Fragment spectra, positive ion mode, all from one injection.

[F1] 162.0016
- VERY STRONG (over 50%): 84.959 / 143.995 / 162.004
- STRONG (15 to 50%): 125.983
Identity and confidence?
Reads as inorganic or metal-containing ion. Retention 1.9 min.

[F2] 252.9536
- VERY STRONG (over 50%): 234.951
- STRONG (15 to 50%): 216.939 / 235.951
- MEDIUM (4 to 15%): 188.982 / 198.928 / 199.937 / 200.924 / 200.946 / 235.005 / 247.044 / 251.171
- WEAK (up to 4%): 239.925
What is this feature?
Reads as inorganic or metal-containing ion. Retention 2.0 min.

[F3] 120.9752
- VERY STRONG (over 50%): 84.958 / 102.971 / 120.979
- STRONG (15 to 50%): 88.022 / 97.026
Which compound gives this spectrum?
Reads as inorganic or metal-containing ion. A better scan would help confirm this. Retention 2.0 min.

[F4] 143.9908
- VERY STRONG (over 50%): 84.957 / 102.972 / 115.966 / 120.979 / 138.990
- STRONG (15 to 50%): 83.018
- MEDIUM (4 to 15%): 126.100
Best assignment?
Reads as inorganic or metal-containing ion. Retention 2.0 min.

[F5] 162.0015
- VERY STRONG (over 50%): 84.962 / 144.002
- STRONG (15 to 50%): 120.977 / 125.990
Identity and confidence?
Reads as inorganic or metal-containing ion. A better scan would help confirm this. Retention 2.0 min.

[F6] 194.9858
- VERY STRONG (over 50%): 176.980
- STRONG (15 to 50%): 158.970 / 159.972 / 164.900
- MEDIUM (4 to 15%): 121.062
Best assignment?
Reads as inorganic or metal-containing ion. A better scan would help confirm this. Retention 2.1 min.

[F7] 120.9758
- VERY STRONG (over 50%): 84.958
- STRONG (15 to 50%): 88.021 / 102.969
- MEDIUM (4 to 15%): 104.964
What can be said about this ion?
Reads as inorganic or metal-containing ion. A better scan would help confirm this. Retention 2.1 min.

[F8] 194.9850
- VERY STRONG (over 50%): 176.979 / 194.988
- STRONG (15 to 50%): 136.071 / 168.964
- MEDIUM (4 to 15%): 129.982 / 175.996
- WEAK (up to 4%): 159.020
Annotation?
Reads as inorganic or metal-containing ion. A better scan would help confirm this. Retention 2.1 min.

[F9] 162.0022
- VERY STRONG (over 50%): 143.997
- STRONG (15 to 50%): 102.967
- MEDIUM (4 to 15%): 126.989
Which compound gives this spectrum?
Reads as inorganic or metal-containing ion. A better scan would help confirm this. Retention 2.1 min.

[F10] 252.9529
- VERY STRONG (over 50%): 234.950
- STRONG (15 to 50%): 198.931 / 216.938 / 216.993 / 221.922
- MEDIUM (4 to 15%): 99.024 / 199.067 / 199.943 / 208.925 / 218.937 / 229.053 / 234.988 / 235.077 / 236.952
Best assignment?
Reads as inorganic or metal-containing ion. A better scan would help confirm this. Retention 2.3 min.

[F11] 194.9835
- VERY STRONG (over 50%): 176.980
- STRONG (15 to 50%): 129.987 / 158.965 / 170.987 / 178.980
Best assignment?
Reads as inorganic or metal-containing ion. A better scan would help confirm this. Retention 2.4 min.

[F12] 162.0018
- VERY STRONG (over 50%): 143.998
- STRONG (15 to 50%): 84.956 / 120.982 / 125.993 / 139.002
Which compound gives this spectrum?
Reads as inorganic or metal-containing ion. A better scan would help confirm this. Retention 2.4 min.

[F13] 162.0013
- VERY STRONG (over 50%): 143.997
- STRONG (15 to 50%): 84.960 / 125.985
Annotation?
Reads as inorganic or metal-containing ion. Retention 2.4 min.

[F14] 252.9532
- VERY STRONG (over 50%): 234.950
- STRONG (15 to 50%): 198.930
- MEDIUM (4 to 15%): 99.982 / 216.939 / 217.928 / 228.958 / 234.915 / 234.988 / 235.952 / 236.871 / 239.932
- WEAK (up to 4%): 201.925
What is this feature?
Reads as inorganic or metal-containing ion. Retention 2.5 min.

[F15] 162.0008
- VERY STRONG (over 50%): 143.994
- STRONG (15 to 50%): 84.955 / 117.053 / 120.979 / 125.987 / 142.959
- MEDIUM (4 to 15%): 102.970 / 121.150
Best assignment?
Reads as inorganic or metal-containing ion. A better scan would help confirm this. Retention 2.6 min.

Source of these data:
Source: Homo sapiens
Mass spectrometer: maXis
Preparation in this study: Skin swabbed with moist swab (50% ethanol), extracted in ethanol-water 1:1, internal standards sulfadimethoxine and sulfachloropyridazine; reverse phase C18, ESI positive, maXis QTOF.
Method: C18 reverse phase, ESI positive, maXis
Extract: ethanol-water 1:1
Clinical group: healthy
Material: facial skin swab
Title: Shiseido skin samples
Repository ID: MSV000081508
